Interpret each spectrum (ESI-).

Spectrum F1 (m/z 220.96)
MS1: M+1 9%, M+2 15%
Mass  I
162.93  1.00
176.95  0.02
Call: Composition C8H5Cl2O3-; not identified further. The selected precursor is its M+2 isotope peak. Eluted at 2969 s. CE 35.

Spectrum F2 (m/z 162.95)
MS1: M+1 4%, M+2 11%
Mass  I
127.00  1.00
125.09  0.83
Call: Likely inorganic or metal-containing ion. A better scan would help confirm this. Eluted at 2969 s. CE 35.

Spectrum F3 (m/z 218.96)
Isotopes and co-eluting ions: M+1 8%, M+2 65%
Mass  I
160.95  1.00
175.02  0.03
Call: Composition C8H5Cl2O3-; not identified further. A better scan would help confirm this. Eluted at 2970 s. CE 35.

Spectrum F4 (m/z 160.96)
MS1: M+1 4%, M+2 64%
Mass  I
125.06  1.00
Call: Ion formula probably C6H3Cl2O-. May be an in-source fragment. Eluted at 2970 s. CE 35.

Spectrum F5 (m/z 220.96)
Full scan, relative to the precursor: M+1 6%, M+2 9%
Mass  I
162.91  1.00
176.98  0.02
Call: Likely inorganic or metal-containing ion. A better scan would help confirm this. Eluted at 2972 s. CE 35.

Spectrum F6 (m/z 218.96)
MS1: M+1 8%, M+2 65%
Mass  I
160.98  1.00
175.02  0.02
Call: Ion formula probably C8H5Cl2O3-. Eluted at 2973 s. CE 35.

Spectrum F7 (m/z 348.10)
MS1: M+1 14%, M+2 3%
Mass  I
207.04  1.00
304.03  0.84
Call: [M-H]- of C16H19N3O4S; a weak lead is Ampicillin, CC1(C)SC2C(NC(=O)C(N)c3ccccc3)C(=O)N2C1C(=O)O or something close to it. A better scan would help confirm this. Eluted at 2974 s. CE 35.
Ranked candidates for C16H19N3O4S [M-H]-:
- Ampicillin, CC1(C)SC2C(NC(=O)C(N)c3ccccc3)C(=O)N2C1C(=O)O, p=56%
- CC1(C)SC2CN(NC(=O)Cc3ccccc3)C(=O)N2C1C(=O)O, p=6%
- Penicillin T, CC1(C)SC2C(NC(=O)Cc3ccc(N)cc3)C(=O)N2C1C(=O)O, p=6%
- cephradine, CC1=C(C(=O)O)N2C(=O)C(NC(=O)C(N)C3=CCC=CC3)C2SC1, p=4%
- not listed, p=28%

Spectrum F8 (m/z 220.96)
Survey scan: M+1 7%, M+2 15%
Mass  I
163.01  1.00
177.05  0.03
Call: Ion formula probably C8H5Cl2O3-. The selected precursor is its M+2 isotope peak. Eluted at 2974 s. CE 35.

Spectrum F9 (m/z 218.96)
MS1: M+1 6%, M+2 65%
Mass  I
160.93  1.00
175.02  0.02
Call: Composition C8H5Cl2O3-; not identified further. A better scan would help confirm this. Eluted at 2975 s. CE 35.

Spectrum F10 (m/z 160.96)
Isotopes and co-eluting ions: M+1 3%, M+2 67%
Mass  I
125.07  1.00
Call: Composition C6H3Cl2O-; not identified further. May be an in-source fragment. Eluted at 2975 s. CE 35.

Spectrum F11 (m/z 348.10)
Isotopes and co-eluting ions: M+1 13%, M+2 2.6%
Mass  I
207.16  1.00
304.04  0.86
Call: Ion formula probably C16H18N3O4S-. A better scan would help confirm this. Eluted at 2976 s. CE 35.

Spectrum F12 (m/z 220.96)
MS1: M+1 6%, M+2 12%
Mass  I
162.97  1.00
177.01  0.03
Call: Ion formula probably C8H5Cl2O3-. The selected precursor is its M+2 isotope peak. Eluted at 2976 s. CE 35.

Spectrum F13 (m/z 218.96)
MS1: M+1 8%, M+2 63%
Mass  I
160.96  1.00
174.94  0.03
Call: [M-H]- of C8H6Cl2O3; a weak lead is 2,4-Dichlorophenoxyacetic acid, O=C(O)COc1ccc(Cl)cc1Cl or something close to it. Class: Benzene and substituted derivatives. Eluted at 2977 s. CE 35.
Ranked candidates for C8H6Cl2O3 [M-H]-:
- 2,4-Dichlorophenoxyacetic acid, O=C(O)COc1ccc(Cl)cc1Cl, p=50%
- 3,4-dichlorophenoxyacetic acid, O=C(O)COc1ccc(Cl)c(Cl)c1, p=4%
- not listed, p=46%

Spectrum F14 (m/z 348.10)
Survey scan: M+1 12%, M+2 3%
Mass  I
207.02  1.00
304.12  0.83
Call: [M-H]- of C16H19N3O4S; a weak lead is Ampicillin, CC1(C)SC2C(NC(=O)C(N)c3ccccc3)C(=O)N2C1C(=O)O or something close to it. A better scan would help confirm this. Eluted at 2977 s. CE 35.
Ranked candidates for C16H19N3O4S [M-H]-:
- Ampicillin, CC1(C)SC2C(NC(=O)C(N)c3ccccc3)C(=O)N2C1C(=O)O, p=56%
- CC1(C)SC2CN(NC(=O)Cc3ccccc3)C(=O)N2C1C(=O)O, p=6%
- Penicillin T, CC1(C)SC2C(NC(=O)Cc3ccc(N)cc3)C(=O)N2C1C(=O)O, p=6%
- cephradine, CC1=C(C(=O)O)N2C(=O)C(NC(=O)C(N)C3=CCC=CC3)C2SC1, p=4%
- not listed, p=28%

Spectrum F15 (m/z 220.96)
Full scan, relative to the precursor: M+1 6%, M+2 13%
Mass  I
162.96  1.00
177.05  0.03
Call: Composition C8H5Cl2O3-; not identified further. The selected precursor is its M+2 isotope peak. Eluted at 2978 s. CE 35.

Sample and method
Listed for the study as a whole: Jatropha curcas, blank sample
Mass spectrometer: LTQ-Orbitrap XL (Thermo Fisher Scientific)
Run details: organism: Jatropha curcas; dev stage: stage 1 (female flower-buds); isolate: KDRI2022_SE15_JC0001
Dataset: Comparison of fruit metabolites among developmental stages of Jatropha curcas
